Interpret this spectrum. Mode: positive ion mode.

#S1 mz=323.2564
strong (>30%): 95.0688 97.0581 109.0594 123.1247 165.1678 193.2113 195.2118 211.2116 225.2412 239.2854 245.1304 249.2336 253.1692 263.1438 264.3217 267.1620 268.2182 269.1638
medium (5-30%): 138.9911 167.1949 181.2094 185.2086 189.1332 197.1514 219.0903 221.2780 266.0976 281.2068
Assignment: Unassigned. Observed at 1119 s.

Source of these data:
Organism: Homo sapiens
Acquired on: LTQ Orbitrap Velos
Method: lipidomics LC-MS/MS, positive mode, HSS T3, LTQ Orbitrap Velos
Treatment: mock infection (no virus)
Time: 48 h
Material: primary lung fibroblasts
Title: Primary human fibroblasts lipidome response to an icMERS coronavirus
